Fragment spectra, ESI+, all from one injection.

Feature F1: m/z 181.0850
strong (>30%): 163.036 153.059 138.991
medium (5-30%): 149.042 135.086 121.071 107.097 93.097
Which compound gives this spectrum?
Best ion formula, uncertain: C10H13O3+. This scan alone may not settle the call. Much of the strong signal is not assigned to this ion. Retention 11.4 min.

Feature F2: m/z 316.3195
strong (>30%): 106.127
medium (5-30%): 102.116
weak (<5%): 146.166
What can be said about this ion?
Best ion formula, uncertain: C19H42NO2+. This scan alone may not settle the call. Much of the strong signal is not assigned to this ion. Retention 11.4 min.

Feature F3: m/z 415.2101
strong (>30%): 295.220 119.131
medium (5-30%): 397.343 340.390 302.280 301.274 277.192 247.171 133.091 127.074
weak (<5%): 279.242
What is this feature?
Best ion formula, uncertain: C22H32NaO6+. This scan alone may not settle the call. Much of the strong signal is not assigned to this ion. Retention 11.4 min.

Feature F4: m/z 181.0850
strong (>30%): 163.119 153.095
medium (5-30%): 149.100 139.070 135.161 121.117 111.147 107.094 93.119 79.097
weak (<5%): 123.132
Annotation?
Best ion formula, uncertain: C10H13O3+. This scan alone may not settle the call. Much of the strong signal is not assigned to this ion. Retention 11.4 min.

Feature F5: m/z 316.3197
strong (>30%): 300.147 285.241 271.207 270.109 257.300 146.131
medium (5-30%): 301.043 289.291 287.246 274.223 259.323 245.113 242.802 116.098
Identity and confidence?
Best ion formula, uncertain: C19H42NO2+. This scan alone may not settle the call. Much of the strong signal is not assigned to this ion. Retention 11.4 min.

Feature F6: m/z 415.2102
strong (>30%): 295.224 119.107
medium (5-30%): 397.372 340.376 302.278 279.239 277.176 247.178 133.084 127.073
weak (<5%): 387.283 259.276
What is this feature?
Best ion formula, uncertain: C22H32NaO6+. This scan alone may not settle the call. Estimated probability 0.79. Retention 11.5 min.
Assigned peaks: 277.176: C15H26NaO3+; 127.073: C5H12NaO2+; 119.107: C6H15O2+

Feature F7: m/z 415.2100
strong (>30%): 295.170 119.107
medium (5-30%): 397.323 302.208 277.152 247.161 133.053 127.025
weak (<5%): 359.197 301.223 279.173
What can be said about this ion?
Best ion formula, uncertain: C24H31O6+. This scan alone may not settle the call. Estimated probability 0.78. Retention 11.5 min.
Assigned peaks: 295.170: C20H23O2+; 279.173: C20H23O+; 119.107: C6H15O2+

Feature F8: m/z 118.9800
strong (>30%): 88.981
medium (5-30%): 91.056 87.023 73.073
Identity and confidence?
Reads as inorganic or metal-containing ion. This scan alone may not settle the call. Estimated probability 0.78. Retention 11.5 min.

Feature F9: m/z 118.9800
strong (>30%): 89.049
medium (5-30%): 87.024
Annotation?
Reads as inorganic or metal-containing ion. This scan alone may not settle the call. Estimated probability 0.78. Retention 11.5 min.

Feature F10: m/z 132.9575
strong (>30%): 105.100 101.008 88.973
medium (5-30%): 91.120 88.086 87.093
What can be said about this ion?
Reads as inorganic or metal-containing ion. This scan alone may not settle the call. Estimated probability 0.65. Retention 11.5 min.

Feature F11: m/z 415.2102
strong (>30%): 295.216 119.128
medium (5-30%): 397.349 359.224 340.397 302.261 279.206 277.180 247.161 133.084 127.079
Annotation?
Best ion formula, uncertain: C24H31O6+. This scan alone may not settle the call. Much of the strong signal is not assigned to this ion. Retention 11.5 min.

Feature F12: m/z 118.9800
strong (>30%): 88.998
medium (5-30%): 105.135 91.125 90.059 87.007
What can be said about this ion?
Reads as inorganic or metal-containing ion. This scan alone may not settle the call. Estimated probability 0.78. Retention 11.5 min.

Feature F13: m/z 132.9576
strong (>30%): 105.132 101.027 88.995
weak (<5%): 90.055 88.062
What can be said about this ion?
Reads as inorganic or metal-containing ion. This scan alone may not settle the call. Estimated probability 0.77. Retention 11.5 min.

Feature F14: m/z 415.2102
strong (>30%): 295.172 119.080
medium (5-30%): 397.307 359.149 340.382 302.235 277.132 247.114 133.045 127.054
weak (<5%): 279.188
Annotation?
Best ion formula, uncertain: C24H31O6+. This scan alone may not settle the call. Much of the strong signal is not assigned to this ion. Retention 11.5 min.

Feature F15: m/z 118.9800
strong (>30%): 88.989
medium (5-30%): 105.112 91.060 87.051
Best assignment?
Reads as inorganic or metal-containing ion. This scan alone may not settle the call. Estimated probability 0.78. Retention 11.5 min.

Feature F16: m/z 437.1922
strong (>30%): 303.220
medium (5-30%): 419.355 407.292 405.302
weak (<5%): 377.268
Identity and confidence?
Best ion formula, uncertain: C24H30NaO6+. This ion alone may not settle the call. Much of the strong signal is not assigned to this ion. Retention 11.5 min.

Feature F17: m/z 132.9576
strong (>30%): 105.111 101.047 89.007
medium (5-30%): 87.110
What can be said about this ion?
Reads as inorganic or metal-containing ion. This scan alone may not settle the call. Estimated probability 0.74. Retention 11.5 min.

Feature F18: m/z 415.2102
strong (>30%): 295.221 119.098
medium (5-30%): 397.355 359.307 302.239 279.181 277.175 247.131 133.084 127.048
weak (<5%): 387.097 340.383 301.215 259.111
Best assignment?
Best ion formula, uncertain: C24H31O6+. This scan alone may not settle the call. Much of the strong signal is not assigned to this ion. Retention 11.5 min.

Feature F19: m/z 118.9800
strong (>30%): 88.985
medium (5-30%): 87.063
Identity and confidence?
Reads as inorganic or metal-containing ion. This scan alone may not settle the call. Estimated probability 0.78. Retention 11.5 min.

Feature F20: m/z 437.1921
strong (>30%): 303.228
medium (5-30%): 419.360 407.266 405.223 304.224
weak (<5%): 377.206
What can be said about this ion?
Best ion formula, uncertain: C24H30NaO6+. This ion alone may not settle the call. Much of the strong signal is not assigned to this ion. Retention 11.5 min.

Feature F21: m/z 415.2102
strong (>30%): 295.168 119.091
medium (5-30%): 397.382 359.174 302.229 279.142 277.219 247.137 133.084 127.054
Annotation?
Best ion formula, uncertain: C24H31O6+. This scan alone may not settle the call. Retention 11.5 min.

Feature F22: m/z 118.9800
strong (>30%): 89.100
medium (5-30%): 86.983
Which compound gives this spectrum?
Reads as inorganic or metal-containing ion. This scan alone may not settle the call. Estimated probability 0.78. Retention 11.5 min.

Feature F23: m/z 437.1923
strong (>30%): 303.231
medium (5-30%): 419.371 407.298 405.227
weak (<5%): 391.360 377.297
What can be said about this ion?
Best ion formula, uncertain: C24H30NaO6+. This ion alone may not settle the call. Much of the strong signal is not assigned to this ion. Retention 11.5 min.

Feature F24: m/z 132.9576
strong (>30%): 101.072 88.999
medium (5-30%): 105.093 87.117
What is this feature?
Reads as inorganic or metal-containing ion. This scan alone may not settle the call. Estimated probability 0.75. Retention 11.5 min.

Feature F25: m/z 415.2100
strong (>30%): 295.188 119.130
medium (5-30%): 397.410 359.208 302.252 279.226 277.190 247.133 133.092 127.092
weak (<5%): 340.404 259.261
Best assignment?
Best ion formula, uncertain: C24H31O6+. This scan alone may not settle the call. Much of the strong signal is not assigned to this ion. Retention 11.6 min.

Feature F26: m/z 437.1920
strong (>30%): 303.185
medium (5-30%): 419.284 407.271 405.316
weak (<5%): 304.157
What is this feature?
Best ion formula, uncertain: C24H30NaO6+. This ion alone may not settle the call. Much of the strong signal is not assigned to this ion. Retention 11.6 min.

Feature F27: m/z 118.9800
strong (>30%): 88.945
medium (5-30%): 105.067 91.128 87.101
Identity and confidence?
Reads as inorganic or metal-containing ion. This scan alone may not settle the call. Estimated probability 0.78. Retention 11.6 min.

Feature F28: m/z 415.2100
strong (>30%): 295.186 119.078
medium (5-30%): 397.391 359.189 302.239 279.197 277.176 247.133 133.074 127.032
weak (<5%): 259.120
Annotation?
Best ion formula, uncertain: C24H31O6+. This scan alone may not settle the call. Much of the strong signal is not assigned to this ion. Retention 11.6 min.

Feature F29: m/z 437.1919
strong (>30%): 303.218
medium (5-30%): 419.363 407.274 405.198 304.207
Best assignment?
Best ion formula, uncertain: C24H30NaO6+. This ion alone may not settle the call. Much of the strong signal is not assigned to this ion. Retention 11.6 min.

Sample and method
Acquired on: LTQ Orbitrap Velos (Thermo Scientific)
Run type: pooled QC
Study: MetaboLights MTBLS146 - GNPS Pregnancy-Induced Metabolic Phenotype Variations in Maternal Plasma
